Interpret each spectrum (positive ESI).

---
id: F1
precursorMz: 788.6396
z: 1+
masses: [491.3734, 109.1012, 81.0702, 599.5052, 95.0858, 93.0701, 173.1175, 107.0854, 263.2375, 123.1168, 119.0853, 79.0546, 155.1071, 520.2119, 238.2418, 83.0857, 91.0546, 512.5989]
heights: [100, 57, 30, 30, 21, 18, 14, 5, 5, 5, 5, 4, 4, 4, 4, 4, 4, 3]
label: ["C30H51O5+", "C8H13+", "C6H9+", "C39H67O4+", "C7H11+", "C7H9+", "C9H17O3+", "C8H11+", "C18H31O+", "C9H15+", "C9H11+", "C6H7+", "C9H15O2+", null, null, null, null, null]
Interpretation: Ion C48H86NO7+, likely [M+NH4]+ of C48H82O7; structure open. Confidence 0.97. RT 1372 s.

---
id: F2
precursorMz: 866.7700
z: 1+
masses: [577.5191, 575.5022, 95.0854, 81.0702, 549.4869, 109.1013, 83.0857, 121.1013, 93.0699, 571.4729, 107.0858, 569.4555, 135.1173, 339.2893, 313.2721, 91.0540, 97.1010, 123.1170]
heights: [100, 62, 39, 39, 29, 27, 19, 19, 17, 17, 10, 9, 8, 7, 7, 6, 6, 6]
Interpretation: Tentative composition C53H102NO7+. RT 1373 s.

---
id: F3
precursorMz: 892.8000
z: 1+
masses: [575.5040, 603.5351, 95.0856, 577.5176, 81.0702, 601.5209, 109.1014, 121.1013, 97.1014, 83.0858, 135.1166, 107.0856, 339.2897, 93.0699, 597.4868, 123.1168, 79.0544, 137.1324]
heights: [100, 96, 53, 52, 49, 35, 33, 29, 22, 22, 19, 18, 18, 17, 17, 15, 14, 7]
label: ["C37H67O4+", "C39H71O4+", "C7H11+", "C37H69O4+", "C6H9+", null, "C8H13+", "C9H13+", "C7H13+", "C6H11+", "C10H15+", "C8H11+", "C21H39O3+", "C7H9+", null, "C9H15+", "C6H7+", "C10H17+"]
Interpretation: Tentative composition C55H106NO7+. RT 1373 s.

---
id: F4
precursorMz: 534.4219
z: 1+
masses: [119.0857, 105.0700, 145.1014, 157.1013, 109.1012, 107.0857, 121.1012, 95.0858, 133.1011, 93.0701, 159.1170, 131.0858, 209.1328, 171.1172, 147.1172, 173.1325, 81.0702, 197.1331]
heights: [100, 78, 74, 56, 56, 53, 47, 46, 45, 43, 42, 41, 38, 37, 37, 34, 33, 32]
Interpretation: By mass alone: 173.1325 C13H17+, 171.1172 C13H15+, 159.1170 C12H15+, 157.1013 C12H13+, 147.1172 C11H15+, 145.1014 C11H13+, 133.1011 C10H13+, 131.0858 C10H11+, 121.1012 C9H13+, 119.0857 C9H11+, 109.1012 C8H13+, 107.0857 C8H11+, 105.0700 C8H9+, 95.0858 C7H11+, 93.0701 C7H9+, 81.0702 C6H9+. No formula scored well. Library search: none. RT 1375 s.

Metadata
Organism: Fusarium culmorum
MS platform: Q-Exactive
Preparation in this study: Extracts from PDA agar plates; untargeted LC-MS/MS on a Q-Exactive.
Treatment: monoculture
Medium: PDA agar
Title: Fusarium - Serratia Interaction
Keywords: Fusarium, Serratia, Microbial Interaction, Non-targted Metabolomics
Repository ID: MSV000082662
